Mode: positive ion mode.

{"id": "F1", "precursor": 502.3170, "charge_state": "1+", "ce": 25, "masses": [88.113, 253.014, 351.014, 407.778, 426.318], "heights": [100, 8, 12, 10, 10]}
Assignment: By mass alone: 88.113 C5H14N+. Candidate ion formulas, none certain: C29H44NO6+ (57% of fragment height). tR 19.9 min.

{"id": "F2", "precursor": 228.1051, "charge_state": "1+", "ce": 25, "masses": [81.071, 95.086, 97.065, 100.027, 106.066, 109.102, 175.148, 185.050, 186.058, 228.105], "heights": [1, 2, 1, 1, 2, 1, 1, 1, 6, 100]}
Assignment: Mass differences fit C3H6 to 186.058. By mass alone: 109.102 C8H13+, 106.066 C7H8N+, 97.065 C6H9O+, 95.086 C7H11+. tR 19.8 min.

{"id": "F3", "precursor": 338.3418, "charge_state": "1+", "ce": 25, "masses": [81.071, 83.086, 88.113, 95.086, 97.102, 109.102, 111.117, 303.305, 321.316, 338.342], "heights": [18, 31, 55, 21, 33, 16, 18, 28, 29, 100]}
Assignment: Ion C22H44NO+, likely [M+H]+ of C22H43NO; structure open. Estimated probability 0.96. tR 19.8 min.
Annotated peaks: 338.342 C22H44NO+ precursor | 321.316 C22H41O+ (loss of NH3) | 303.305 C22H39+ (loss of H2O + NH3) | 111.117 C8H15+ | 109.102 C8H13+ | 97.102 C7H13+ | 95.086 C7H11+ | 88.113 C5H14N+ | 83.086 C6H11+ | 81.071 C6H9+

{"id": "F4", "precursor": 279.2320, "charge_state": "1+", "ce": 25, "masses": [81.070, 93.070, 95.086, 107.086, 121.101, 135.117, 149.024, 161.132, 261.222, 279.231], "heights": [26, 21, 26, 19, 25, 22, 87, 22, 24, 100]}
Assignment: Composition C18H31O2+; not identified further. Estimated probability 0.98. tR 19.8 min.
Annotated peaks: 279.231 C18H31O2+ precursor | 261.222 C18H29O+ (loss of H2O) | 161.132 C12H17+ (loss of C6H14O2) | 135.117 C10H15+ (loss of C8H16O2) | 121.101 C9H13+ (loss of C9H18O2) | 107.086 C8H11+ (loss of C10H20O2) | 95.086 C7H11+ (loss of C11H20O2) | 93.070 C7H9+ (loss of C11H22O2) | 81.070 C6H9+ (loss of C12H22O2)

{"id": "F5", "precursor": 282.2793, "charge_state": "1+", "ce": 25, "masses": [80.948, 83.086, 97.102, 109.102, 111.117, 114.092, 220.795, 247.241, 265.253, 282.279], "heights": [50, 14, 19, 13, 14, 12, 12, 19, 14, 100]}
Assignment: Composition C18H36NO+; not identified further. tR 19.8 min.

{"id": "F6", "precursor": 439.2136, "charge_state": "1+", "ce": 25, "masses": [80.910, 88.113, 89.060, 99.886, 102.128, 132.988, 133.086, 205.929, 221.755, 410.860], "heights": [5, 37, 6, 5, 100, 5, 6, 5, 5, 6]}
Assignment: By mass alone: 102.128 C6H16N+, 89.060 C4H9O2+, 88.113 C5H14N+. tR 19.8 min.

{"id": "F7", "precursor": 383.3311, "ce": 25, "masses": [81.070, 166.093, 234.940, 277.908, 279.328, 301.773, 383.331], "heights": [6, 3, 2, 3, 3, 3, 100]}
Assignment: Composition C27H43O+; not identified further. This scan alone may not settle the call. tR 19.8 min.

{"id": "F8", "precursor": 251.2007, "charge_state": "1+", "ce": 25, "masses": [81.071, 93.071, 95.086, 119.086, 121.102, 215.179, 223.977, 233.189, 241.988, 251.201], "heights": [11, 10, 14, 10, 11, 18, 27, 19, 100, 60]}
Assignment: Composition C16H27O2+; not identified further. tR 19.8 min.

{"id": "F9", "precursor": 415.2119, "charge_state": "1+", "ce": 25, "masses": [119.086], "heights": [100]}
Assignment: Tentative composition C24H31O6+. Estimated probability 0.79. tR 19.9 min.
Chance of each structure: Schizandrin, COc1cc2c(c(OC)c1OC)-c1c(cc(OC)c(OC)c1OC)CC(C)(O)C(C)C2 as [M+H-H2O]+, p=27% | Dimethyldibenzylidene sorbitol, Cc1ccc(C2OC3COC(c4ccc(C)c(C)c4)OC3C(C(O)CO)O2)cc1C as [M+H]+, p=3% | CCc1ccc(C2OC3COC(c4ccc(CC)cc4)OC3C(C(O)CO)O2)cc1 as [M+H]+, p=3% | something else, p=67%
Annotated peaks: 119.086 C9H11+

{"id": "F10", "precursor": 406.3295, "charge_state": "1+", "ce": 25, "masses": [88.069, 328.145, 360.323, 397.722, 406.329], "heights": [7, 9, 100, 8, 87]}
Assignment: Tentative composition C23H45NNaO3+. This scan alone may not settle the call. tR 19.9 min.

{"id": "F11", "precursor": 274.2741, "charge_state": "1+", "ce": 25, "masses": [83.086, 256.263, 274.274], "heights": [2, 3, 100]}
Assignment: Composition C16H36NO2+; not identified further. This scan alone may not settle the call. tR 19.8 min.

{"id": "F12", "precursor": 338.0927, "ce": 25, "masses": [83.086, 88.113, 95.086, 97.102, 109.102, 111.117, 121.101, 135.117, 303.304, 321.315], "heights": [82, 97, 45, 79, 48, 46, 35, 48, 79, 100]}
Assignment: By mass alone: 135.117 C10H15+, 121.101 C9H13+, 111.117 C8H15+, 109.102 C8H13+, 97.102 C7H13+, 95.086 C7H11+, 88.113 C5H14N+, 83.086 C6H11+. The spectrum may be mixed. tR 19.9 min.

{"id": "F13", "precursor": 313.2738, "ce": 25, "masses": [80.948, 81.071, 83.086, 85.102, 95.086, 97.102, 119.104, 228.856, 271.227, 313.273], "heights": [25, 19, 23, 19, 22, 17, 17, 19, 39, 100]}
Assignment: Composition C19H37O3+; not identified further. tR 19.8 min.

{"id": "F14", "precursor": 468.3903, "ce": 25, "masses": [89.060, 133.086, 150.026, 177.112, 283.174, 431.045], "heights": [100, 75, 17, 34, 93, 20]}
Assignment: Ion C24H54NO7+, likely [M+NH4]+ of C24H50O7; structure open. Class: Organooxygen compounds. Estimated probability 0.88. tR 19.9 min.
Chance of each structure for C24H50O7 [M+NH4]+: Hexaethylene glycol monododecyl ether, CCCCCCCCCCCCOCCOCCOCCOCCOCCOCCO, p=15% | CCCCCCCCCCC(C)OCCOCCOCCOCCOCCOCCO (in silico), p=5% | CCCCCCCC(CCCC)OCCOCCOCCOCCOCCOCCO, p=4% | something else, p=76%

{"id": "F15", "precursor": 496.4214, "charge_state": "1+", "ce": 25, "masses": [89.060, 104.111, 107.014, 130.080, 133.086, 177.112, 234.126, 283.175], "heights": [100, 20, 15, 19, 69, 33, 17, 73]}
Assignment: Ion C26H58NO7+, likely [M+NH4]+ of C26H54O7; structure open. Estimated probability 0.89. tR 19.8 min.
Chance of each structure for C26H54O7 [M+NH4]+: 3,6,9,12,15,18-Hexaoxadotriacontan-1-ol, CCCCCCCCCCCCCCOCCOCCOCCOCCOCCOCCO, p=30% | CCCCCCCCCCCCC(C)OCCOCCOCCOCCOCCOCCO (in silico), p=7% | something else, p=63%
Annotated peaks: 283.175 C12H27O7+

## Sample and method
MS platform: Thermo Q Exactive Orbitrap
Sample: method: positive ion mode; run type: pooled QC; material: Renal cancer cells (RCC4); chromatography: Reversed phase; ACQUITY UPLC CSH C18 (150 x 2.1mm,1.7um); sample source: Renal cancer cells (RCC4) Factor Value[Ion
Dataset: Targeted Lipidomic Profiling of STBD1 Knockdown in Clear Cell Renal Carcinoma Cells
